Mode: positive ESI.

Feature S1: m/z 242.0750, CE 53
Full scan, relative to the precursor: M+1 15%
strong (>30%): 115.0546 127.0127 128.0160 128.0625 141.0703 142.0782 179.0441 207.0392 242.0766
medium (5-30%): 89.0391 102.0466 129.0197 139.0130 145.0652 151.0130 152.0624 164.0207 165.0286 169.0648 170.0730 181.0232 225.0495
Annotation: Likely formula C12H14ClNO2 ([M+H]+, ion C12H15ClNO2+). What was isolated is the M+2 isotope of that ion. Retention 3.3 min.

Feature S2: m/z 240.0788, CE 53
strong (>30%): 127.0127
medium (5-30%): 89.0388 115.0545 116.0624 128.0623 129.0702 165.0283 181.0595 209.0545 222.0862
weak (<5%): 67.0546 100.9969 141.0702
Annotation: Composition C12H15ClNO2+; not identified further. This scan alone may not settle the call. Much of the strong signal is not assigned to this ion. The spectrum may be mixed. Retention 3.3 min.

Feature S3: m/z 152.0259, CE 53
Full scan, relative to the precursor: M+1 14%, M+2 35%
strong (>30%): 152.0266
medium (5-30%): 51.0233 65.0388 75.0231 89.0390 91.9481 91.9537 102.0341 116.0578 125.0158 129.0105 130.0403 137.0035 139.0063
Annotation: Neutral losses: HCN to 125.0158. Tentative formulas, best first: C8H7ClN+, score 0.96. If C8H7ClN+: peaks explained: 125.0158 C7H6Cl+, 102.0341 C7H4N+, 89.0390 C7H5+, 65.0388 C5H5+, 51.0233 C4H3+. Retention 3.3 min.

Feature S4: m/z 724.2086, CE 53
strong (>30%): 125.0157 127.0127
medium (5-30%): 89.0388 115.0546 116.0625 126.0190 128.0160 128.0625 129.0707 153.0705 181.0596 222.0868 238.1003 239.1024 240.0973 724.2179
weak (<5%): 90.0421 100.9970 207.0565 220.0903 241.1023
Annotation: Not annotated. Retention 3.3 min.

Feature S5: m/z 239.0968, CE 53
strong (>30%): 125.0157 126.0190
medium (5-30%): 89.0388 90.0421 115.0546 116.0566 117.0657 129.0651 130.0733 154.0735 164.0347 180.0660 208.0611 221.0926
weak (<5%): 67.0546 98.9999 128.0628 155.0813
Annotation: Unknown. The spectrum may be mixed. Retention 3.2 min.

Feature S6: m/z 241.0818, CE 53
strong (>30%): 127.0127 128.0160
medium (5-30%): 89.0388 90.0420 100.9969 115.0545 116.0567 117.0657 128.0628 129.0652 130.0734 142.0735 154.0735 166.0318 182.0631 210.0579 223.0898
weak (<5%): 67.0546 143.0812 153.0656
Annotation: Tentative composition C12H15ClNO2+. What was isolated is the M+1 isotope of that ion. The spectrum may be mixed. Retention 3.3 min.

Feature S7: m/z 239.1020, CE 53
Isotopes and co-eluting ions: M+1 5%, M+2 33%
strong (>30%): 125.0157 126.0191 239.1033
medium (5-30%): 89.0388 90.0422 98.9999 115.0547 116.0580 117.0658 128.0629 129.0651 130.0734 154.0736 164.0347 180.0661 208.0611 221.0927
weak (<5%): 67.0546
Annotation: Composition C13H17ClNO+; not identified further. What was isolated is the M+1 isotope of that ion. Retention 3.2 min.

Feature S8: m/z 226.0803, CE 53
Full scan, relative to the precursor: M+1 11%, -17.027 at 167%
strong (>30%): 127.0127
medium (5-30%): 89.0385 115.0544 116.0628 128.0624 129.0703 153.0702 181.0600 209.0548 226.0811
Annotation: Composition C12H15ClNO+; not identified further. What was isolated is the M+2 isotope of that ion. Retention 3.4 min.

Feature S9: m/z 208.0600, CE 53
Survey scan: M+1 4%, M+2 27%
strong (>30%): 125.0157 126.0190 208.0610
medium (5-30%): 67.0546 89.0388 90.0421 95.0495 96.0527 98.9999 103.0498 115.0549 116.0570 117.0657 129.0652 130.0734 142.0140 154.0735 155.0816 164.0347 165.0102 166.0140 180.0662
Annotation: Composition C12H12ClO+; not identified further. What was isolated is the M+1 isotope of that ion. Retention 3.2 min.

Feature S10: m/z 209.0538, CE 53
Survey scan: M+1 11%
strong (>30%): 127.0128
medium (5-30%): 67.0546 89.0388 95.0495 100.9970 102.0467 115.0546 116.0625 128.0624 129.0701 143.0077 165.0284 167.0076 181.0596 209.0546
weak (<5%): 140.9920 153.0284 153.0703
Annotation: Composition C12H12ClO+; not identified further. What was isolated is the M+2 isotope of that ion. Retention 3.2 min.

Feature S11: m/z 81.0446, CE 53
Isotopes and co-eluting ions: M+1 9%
strong (>30%): 54.0344 [C3H4N+] 81.0449 [precursor]
medium (5-30%): 53.9980 81.0411
Annotation: Likely formula C4H4N2 ([M+H]+, ion C4H5N2+). Retention 3.2 min.
Structure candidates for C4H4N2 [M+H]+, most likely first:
29% Pyrimidine, c1cncnc1
7% Pyridazine, c1ccnnc1
7% Pyrazine, c1cnccn1
57% not listed

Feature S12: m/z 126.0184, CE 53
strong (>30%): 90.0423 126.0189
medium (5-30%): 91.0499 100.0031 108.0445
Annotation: Tentative composition C7H6Cl+. What was isolated is the M+1 isotope of that ion. Retention 3.3 min.

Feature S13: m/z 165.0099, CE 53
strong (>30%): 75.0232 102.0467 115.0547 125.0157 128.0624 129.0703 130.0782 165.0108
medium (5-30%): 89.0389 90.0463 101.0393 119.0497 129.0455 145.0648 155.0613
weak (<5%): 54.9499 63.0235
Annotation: Unassigned. The spectrum may be mixed. Retention 3.3 min.

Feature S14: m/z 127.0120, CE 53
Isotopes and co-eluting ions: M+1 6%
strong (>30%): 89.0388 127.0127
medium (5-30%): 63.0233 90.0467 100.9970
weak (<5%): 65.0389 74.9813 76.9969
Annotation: Composition C7H6Cl+; not identified further. What was isolated is the M+2 isotope of that ion. Retention 3.2 min.

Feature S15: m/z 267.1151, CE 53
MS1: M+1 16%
strong (>30%): 103.0547 [C8H7+] 120.0811 [C8H10N+] 132.0685 [C8H8N2+•] 147.0922 [C9H11N2+] 267.1170 [precursor]
medium (5-30%): 55.0182 [C3H3O+] 79.0545 [C6H7+] 87.0443 [C4H7O2+] 91.0546 [C7H7+] 91.9518 95.0496 [C6H7O+] 105.0704 [C8H9+] 106.0660 [C7H8N+] 107.0734 [C7H9N+•] 118.0653 [C8H8N+] 122.0969 [C8H12N+] 127.0131 130.0656 [C9H8N+] 131.0604 [C8H7N2+] 148.0763 [C9H10NO+] 164.0533 [C9H10NS+] 181.0801 [C9H13N2S+]
Annotation: Tentative composition C13H19N2O2S+. Retention 3.3 min.
Structure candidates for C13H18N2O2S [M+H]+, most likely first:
8% COCCC(=O)SC(N)=Nc1c(C)cccc1C
7% COC(=O)CCSC(N)=Nc1c(C)cccc1C (in silico)
85% not listed

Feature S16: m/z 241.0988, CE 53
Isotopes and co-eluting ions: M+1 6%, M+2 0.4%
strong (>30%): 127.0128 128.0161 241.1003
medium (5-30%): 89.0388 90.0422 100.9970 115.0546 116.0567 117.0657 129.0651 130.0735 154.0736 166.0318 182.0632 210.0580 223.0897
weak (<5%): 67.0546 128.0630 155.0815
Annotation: Tentative composition C11H15N2O4+. What was isolated is the M+2 isotope of that ion. Retention 3.2 min.

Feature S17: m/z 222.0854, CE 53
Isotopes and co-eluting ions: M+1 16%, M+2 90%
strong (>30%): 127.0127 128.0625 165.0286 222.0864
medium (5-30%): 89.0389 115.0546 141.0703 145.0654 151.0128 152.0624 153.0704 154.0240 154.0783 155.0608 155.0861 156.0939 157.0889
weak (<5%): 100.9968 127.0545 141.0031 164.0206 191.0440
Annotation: Composition C13H15ClN+; not identified further. What was isolated is the M+2 isotope of that ion. Retention 3.3 min.

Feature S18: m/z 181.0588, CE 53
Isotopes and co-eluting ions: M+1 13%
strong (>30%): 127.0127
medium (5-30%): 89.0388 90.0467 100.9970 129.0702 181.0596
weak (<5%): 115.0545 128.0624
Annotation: Composition C11H12Cl+; not identified further. What was isolated is the M+2 isotope of that ion. Retention 3.2 min.

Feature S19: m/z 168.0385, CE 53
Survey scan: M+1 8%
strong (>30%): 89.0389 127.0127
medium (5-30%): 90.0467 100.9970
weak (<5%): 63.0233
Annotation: Composition C9H9ClN+; not identified further. What was isolated is the M+2 isotope of that ion. Retention 3.2 min.

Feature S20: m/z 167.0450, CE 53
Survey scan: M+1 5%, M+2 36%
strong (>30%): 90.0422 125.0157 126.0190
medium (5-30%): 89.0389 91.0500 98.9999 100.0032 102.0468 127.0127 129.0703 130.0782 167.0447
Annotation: Composition C9H9ClN+; not identified further. What was isolated is the M+1 isotope of that ion. Retention 3.3 min.

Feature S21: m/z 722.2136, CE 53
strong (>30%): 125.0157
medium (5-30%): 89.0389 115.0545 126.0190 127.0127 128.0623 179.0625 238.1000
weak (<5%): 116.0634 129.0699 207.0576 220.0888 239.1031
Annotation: Not annotated. Retention 3.2 min.

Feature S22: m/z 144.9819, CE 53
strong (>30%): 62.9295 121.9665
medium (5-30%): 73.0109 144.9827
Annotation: Likely inorganic or metal-containing ion. This scan alone may not settle the call. Retention 3.1 min.

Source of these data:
Organism: Rattus norvegicus
Mass spectrometer: Thermo Q Exactive Orbitrap
This injection: treatment: vehicle (saline); material: serum; time: 3 weeks treatment; health: chronic social isolation (depression model); chromatography: HILIC; SeQuant ZIC-HILIC (150 x 2.1mm,5um); group: Chronic social isolation
Dataset: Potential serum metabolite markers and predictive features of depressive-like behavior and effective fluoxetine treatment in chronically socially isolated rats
